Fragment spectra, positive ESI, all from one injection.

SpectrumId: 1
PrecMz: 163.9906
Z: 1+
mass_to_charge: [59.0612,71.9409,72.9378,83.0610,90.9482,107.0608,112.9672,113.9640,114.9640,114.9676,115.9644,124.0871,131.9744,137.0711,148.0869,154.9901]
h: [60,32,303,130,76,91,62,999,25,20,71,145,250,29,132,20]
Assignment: Likely inorganic or metal-containing ion. Estimated probability 0.80. Retention 498 s.

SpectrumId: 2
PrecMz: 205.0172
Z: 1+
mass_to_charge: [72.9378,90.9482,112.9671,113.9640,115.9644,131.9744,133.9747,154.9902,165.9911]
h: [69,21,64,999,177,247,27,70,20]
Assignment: Likely inorganic or metal-containing ion. Estimated probability 0.80. Retention 499 s.

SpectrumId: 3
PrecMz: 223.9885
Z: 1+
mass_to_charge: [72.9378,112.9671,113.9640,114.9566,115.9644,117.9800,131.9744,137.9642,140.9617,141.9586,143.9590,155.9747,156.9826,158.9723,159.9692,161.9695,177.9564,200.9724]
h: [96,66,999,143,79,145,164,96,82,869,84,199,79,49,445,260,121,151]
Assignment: Likely inorganic or metal-containing ion. Estimated probability 0.80. Retention 499 s.

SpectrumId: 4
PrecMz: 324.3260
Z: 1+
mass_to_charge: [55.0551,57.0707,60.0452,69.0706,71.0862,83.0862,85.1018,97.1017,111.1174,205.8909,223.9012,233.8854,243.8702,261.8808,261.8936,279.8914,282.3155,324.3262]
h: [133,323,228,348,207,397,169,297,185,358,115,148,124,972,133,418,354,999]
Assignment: Precursor loses C2H2O to 282.3155. Best ion formula, uncertain: C21H42NO+. This scan alone may not settle the call. Estimated probability 0.83. Retention 499 s.

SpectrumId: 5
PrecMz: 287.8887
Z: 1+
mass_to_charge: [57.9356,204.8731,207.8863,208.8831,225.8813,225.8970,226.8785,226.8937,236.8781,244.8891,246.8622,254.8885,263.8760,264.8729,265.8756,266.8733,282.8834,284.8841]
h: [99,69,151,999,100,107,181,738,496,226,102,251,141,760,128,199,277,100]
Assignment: Likely inorganic or metal-containing ion. Estimated probability 0.80. Retention 499 s.

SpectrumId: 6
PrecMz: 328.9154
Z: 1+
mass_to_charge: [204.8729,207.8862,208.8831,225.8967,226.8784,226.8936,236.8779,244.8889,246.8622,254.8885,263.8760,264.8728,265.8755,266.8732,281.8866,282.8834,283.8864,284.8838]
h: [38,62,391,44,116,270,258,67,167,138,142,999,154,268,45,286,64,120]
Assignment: Likely inorganic or metal-containing ion. Estimated probability 0.80. Retention 500 s.

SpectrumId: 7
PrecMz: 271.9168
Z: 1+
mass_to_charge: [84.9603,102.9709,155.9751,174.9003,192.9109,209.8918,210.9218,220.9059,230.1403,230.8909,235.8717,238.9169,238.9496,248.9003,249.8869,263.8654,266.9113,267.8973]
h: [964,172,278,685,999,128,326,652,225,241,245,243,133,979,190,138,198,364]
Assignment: Likely inorganic or metal-containing ion. Estimated probability 0.80. Retention 500 s.

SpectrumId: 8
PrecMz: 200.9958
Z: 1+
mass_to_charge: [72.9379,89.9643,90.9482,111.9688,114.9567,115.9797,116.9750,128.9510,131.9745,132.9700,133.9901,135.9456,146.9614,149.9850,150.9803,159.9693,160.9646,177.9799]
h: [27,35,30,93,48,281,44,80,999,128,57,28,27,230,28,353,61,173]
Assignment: Likely inorganic or metal-containing ion. Estimated probability 0.80. Retention 501 s.

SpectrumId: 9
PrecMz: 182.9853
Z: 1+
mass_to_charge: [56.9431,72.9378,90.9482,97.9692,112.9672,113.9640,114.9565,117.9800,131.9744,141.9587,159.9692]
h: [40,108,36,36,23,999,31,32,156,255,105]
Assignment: Likely inorganic or metal-containing ion. Estimated probability 0.80. Retention 501 s.

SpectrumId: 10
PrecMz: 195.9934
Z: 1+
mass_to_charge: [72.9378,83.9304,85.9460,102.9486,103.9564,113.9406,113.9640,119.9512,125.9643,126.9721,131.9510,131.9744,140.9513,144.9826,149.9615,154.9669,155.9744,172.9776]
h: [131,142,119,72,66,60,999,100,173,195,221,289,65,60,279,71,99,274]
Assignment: Likely inorganic or metal-containing ion. Estimated probability 0.80. Retention 502 s.

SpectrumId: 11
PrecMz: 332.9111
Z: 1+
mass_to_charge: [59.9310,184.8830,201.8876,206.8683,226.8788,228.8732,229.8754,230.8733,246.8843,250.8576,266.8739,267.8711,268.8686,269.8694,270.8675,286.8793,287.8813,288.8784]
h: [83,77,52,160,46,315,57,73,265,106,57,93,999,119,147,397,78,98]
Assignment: Likely inorganic or metal-containing ion. Estimated probability 0.80. Retention 502 s.

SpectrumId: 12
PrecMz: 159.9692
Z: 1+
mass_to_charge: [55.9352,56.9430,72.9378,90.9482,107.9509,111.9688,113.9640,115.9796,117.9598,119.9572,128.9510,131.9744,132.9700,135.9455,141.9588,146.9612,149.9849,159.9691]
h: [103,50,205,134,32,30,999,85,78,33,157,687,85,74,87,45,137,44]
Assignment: Likely inorganic or metal-containing ion. Estimated probability 0.80. Retention 502 s.

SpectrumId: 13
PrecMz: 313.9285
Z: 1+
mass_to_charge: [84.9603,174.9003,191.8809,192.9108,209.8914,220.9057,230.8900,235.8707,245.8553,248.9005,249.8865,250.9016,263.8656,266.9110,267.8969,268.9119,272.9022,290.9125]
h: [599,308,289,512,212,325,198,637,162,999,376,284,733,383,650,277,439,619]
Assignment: Likely inorganic or metal-containing ion. Estimated probability 0.80. Retention 502 s.

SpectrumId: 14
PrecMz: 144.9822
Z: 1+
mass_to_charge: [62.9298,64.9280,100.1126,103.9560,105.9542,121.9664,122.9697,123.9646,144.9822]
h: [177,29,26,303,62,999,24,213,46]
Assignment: Likely inorganic or metal-containing ion. Estimated probability 0.80. Retention 503 s.

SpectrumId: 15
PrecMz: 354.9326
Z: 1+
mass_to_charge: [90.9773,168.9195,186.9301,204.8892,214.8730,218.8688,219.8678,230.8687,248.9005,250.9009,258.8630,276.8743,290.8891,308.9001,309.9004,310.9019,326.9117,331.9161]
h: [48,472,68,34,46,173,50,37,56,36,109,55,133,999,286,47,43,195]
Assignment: Likely inorganic or metal-containing ion. Estimated probability 0.80. Retention 503 s.

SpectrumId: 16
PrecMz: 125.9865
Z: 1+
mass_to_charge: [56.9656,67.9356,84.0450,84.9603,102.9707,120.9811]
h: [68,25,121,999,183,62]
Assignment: Reads as calcium adduct ion (CaC3H4NO2+). Estimated probability 0.65. Retention 504 s.

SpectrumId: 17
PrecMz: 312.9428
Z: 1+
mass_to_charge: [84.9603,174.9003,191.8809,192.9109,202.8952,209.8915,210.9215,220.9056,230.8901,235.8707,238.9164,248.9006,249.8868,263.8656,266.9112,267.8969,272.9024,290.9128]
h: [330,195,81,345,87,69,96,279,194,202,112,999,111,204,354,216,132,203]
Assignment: Likely inorganic or metal-containing ion. Estimated probability 0.80. Retention 504 s.

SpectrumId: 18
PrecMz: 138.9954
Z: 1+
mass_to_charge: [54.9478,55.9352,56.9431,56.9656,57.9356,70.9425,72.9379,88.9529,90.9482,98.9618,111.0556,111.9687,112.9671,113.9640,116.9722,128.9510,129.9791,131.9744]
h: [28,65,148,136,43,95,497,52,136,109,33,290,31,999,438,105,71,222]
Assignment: Likely inorganic or metal-containing ion. Estimated probability 0.80. Retention 505 s.

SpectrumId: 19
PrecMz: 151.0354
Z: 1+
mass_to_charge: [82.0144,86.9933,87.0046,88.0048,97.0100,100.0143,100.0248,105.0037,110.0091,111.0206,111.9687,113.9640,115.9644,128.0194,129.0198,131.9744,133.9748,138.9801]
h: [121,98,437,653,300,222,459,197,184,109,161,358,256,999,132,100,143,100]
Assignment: Reads as magnesium adduct ion (MgC5H7N2O2+). This scan alone may not settle the call. Estimated probability 0.77. Retention 506 s.

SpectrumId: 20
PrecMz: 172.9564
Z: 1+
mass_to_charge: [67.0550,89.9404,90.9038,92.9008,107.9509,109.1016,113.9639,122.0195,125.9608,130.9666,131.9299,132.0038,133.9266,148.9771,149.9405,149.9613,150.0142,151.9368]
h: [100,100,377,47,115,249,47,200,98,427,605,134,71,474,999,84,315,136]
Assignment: Likely inorganic or metal-containing ion. Estimated probability 0.80. Retention 506 s.

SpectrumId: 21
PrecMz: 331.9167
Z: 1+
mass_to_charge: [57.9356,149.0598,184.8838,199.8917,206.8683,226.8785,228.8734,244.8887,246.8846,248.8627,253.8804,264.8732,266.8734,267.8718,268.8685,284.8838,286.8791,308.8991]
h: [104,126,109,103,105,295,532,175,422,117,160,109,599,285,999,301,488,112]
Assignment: Likely inorganic or metal-containing ion. Estimated probability 0.80. Retention 507 s.

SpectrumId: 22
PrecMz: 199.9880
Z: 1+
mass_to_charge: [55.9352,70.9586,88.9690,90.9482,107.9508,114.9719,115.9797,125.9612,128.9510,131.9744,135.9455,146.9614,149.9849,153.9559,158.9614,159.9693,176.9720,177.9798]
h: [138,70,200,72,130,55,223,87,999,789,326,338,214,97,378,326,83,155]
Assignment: Likely inorganic or metal-containing ion. Estimated probability 0.80. Retention 508 s.

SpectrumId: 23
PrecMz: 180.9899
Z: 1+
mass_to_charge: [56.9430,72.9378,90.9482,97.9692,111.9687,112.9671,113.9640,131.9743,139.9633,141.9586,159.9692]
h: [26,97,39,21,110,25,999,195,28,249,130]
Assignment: Likely inorganic or metal-containing ion. Estimated probability 0.80. Retention 509 s.

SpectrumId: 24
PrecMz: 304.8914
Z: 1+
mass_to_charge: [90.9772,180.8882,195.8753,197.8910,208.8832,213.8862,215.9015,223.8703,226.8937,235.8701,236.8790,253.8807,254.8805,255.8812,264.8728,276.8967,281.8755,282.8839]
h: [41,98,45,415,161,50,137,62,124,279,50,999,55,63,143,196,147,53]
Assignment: Likely inorganic or metal-containing ion. Estimated probability 0.80. Retention 509 s.

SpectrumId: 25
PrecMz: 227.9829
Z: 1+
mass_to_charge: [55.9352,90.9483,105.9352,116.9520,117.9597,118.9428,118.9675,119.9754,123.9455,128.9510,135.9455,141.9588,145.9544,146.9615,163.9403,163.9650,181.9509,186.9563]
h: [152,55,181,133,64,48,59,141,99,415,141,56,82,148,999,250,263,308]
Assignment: Likely inorganic or metal-containing ion. Estimated probability 0.80. Retention 509 s.

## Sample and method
Mass spectrometer: Q Exactive
Study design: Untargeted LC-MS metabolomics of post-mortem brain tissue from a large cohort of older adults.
Run type: blank
Project: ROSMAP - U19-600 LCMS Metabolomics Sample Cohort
